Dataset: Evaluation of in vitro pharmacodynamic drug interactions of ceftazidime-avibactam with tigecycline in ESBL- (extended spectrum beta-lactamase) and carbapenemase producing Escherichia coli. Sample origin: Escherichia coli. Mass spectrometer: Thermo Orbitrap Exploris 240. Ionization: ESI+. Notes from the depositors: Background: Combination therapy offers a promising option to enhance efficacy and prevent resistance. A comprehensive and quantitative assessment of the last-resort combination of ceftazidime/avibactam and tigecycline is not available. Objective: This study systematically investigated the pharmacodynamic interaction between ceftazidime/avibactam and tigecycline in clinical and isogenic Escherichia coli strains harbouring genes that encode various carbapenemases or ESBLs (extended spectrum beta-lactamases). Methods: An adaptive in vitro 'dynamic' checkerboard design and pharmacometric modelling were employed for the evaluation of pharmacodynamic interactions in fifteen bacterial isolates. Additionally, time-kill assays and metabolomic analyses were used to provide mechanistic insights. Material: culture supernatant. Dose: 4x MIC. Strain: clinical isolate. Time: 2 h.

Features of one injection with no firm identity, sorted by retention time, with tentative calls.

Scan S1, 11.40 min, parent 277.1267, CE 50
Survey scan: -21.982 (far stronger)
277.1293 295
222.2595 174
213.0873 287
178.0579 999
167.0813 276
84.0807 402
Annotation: [M+Na]+ of C11H18N4O3; a weak lead is valylhistidine, CC(C)C(N)C(=O)NC(Cc1cnc[nH]1)C(=O)O or something close to it. Likely class: Carboxylic acids and derivatives. This ion alone may not settle the call. Confidence 0.68.
Peak formulas, by exact mass: 277.1293 precursor; 178.0579 C6H9N3NaO2+ (C5H9NO lost); 167.0813 C8H11N2O2+; 84.0807 C5H10N+

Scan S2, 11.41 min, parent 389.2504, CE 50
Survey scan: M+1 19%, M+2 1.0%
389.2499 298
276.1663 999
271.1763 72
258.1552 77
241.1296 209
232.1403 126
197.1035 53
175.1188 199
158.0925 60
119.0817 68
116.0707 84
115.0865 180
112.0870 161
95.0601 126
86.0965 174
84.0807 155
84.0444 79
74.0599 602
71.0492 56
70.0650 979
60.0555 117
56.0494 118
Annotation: [M+H]+ of C16H32N6O5; a weak lead is threonylisoleucylarginine, CCC(C)C(NC(=O)C(N)C(C)O)C(=O)NC(CCCN=C(N)N)C(=O)O or something close to it. Likely class: Polypeptides. Confidence 0.51.
Peak formulas, by exact mass: 389.2499 precursor; 276.1663 C10H22N5O4+; 271.1763 C12H23N4O3+; 258.1552 C10H20N5O3+; 241.1296 C10H17N4O3+; 232.1403 C8H18N5O3+; 197.1035 C8H13N4O2+; 175.1188 C6H15N4O2+; 158.0925 C6H12N3O2+; 119.0817 C4H11N2O2+; 116.0707 C5H10NO2+; 115.0865 C5H11N2O+; 112.0870 C5H10N3+; 95.0601 C5H7N2+; 86.0965 C5H12N+; 84.0807 C5H10N+; 84.0444 C4H6NO+; 74.0599 C3H8NO+; 71.0492 C4H7O+; 70.0650 C4H8N+; 56.0494 C3H6N+

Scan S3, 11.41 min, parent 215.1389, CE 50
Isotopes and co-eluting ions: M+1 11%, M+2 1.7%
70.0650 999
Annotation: Likely H-Pro-Val-OH, CC(C)C(NC(=O)C1CCCN1)C(=O)O or a close isomer (C10H18N2O3, [M+H]+). Likely class: Carboxylic acids and derivatives. Confidence 0.78.
Peak formulas, by exact mass: 70.0650 C4H8N+
Candidates for C10H18N2O3 [M+H]+, with the chance of each: 78% H-Pro-Val-OH, CC(C)C(NC(=O)C1CCCN1)C(=O)O; 22% none of these
